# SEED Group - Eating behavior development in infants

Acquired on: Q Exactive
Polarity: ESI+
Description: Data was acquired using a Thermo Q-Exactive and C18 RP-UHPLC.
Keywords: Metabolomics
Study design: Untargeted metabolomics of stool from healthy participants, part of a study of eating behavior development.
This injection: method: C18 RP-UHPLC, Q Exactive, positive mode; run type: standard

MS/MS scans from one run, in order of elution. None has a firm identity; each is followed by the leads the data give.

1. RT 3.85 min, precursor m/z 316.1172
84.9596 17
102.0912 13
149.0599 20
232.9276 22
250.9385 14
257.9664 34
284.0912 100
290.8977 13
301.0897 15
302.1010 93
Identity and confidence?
C17H18NO5+; most likely C17H17NO5 as [M+H]+. No structure assigned. This scan alone may not settle the call.
Peak assignments: 302.1010: C16H16NO5+ (CH2 lost); 284.0912: C16H14NO4+ (CH4O lost); 149.0599: C9H9O2+; 102.0912: C5H12NO+

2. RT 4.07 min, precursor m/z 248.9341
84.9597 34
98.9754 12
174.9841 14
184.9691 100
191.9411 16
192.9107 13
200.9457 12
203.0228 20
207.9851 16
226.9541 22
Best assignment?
Likely inorganic or metal-containing ion.

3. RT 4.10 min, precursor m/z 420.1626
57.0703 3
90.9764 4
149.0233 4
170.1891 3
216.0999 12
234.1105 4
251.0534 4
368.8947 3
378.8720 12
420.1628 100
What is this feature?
By mass alone: 57.0703 C4H9+.

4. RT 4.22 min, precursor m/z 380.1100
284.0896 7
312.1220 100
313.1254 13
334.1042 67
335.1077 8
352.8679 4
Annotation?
Losses from the precursor: CH2O2 to 334.1042. Ranked ion formulas (unconfirmed): C19H17F3NO4+ (87% of fragment height). The first would be C19H16F3NO4 as [M+H]+.

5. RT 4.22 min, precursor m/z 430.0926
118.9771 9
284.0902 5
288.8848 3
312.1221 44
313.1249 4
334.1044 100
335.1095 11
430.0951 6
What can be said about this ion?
Ion formula probably C19H21NNaO7S+.
Peak assignments: 430.0951: precursor; 334.1044: C18H17NNaO4+ (CH4O3S lost); 118.9771: CH4NaO3S+

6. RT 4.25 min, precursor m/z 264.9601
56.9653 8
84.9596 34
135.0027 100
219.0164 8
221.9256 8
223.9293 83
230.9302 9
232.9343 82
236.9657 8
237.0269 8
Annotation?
Losses from the precursor: CH4O to 232.9343.

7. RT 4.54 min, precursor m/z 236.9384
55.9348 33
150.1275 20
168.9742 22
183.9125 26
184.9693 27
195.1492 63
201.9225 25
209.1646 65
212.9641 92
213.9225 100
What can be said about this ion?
Likely inorganic or metal-containing ion.

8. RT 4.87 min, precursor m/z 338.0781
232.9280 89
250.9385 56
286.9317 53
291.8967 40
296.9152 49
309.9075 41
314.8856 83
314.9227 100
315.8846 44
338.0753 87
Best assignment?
No confident match or formula.
